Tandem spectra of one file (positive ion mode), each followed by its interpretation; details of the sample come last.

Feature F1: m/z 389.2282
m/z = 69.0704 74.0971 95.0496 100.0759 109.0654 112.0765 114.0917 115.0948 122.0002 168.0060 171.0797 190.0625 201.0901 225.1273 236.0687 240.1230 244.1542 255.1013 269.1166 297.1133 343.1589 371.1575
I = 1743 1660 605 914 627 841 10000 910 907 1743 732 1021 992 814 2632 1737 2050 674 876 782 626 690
label = [C5H9+] [C4H12N+] [C6H7O+] [C5H10NO+] [C7H9O+] [C6H10NO+] [C6H12NO+] - - [C7H4O5+•] - [C11H10O3+•] - [C16H17O+ (C2H16N2O6 lost)] - [C12H18NO4+ (C6H15NO3 lost)] [C12H22NO4+ (C6H11NO3 lost)] - - - - -
Result: Ion C18H33N2O7+, likely [M+H]+ of C18H32N2O7; structure open. This scan alone may not settle the call. Estimated probability 0.90. It comes off at 3.4 min.

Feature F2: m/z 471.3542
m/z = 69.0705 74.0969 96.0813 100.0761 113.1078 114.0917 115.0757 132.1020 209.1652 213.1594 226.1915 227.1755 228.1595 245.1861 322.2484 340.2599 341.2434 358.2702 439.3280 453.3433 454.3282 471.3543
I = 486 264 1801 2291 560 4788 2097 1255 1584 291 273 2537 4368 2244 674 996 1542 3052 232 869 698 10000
label = [C5H9+] [C4H12N+ from *CCCCN] [C6H10N+] [C5H10NO+] [C6H13N2+] [C6H12NO+ from *C(=O)CCCCCN] [C6H11O2+ from *CCCCCC(=O)O] [C6H14NO2+ from *NCCCCCC(=O)O] [C12H21N2O+] - [C12H24N3O+] [C12H23N2O2+ from *C(=O)CCCCCNC(=O)CCCCCN] [C12H22NO3+ from *CCCCCC(=O)NCCCCCC(=O)O] [C12H25N2O3+ from *NCCCCCC(=O)NCCCCCC(=O)O] - [C18H34N3O3+ from *C(=O)CCCCCNC(=O)CCCCCNC(=O)CCCCCN] - [C18H36N3O4+ from *NCCCCCC(=O)NCCCCCC(=O)NCCCCCC(=O)O] [C23H43N4O4+ (CH4O lost)] - [C24H44N3O5+ (NH3 lost)] [C24H47N4O5+ (precursor)]
Result: Likely NCCCCCC(=O)NCCCCCC(=O)NCCCCCC(=O)NCCCCCC(=O)O (C24H46N4O5, [M+H]+). Likely class: Fatty Acyls. Estimated probability 0.76. It comes off at 3.2 min.
Possible structures for C24H46N4O5 [M+H]+ (probability): 0.76 NCCCCCC(=O)NCCCCCC(=O)NCCCCCC(=O)NCCCCCC(=O)O | 0.24 not listed

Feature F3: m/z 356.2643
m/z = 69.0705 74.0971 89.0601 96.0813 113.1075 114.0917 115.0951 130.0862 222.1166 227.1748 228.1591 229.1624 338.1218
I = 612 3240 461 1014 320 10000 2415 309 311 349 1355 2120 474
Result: Small ions: 114.0917 C6H12NO+, 96.0813 C6H10N+, 74.0971 C4H12N+, 69.0705 C5H9+. No formula scored well. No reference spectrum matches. It comes off at 3.2 min.

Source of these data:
Source given for the study: environmental samples
Acquired on: Q Exactive HF
Preparation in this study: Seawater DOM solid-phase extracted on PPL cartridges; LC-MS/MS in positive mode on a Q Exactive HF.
Method: LC-MS/MS positive mode, Q Exactive HF
Setting: ocean cast 12
Material: seawater dissolved organic matter
Extract: PPL solid-phase extraction
Dataset: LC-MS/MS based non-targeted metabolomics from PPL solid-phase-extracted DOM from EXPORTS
Keywords: DOM, LC-MS/MS
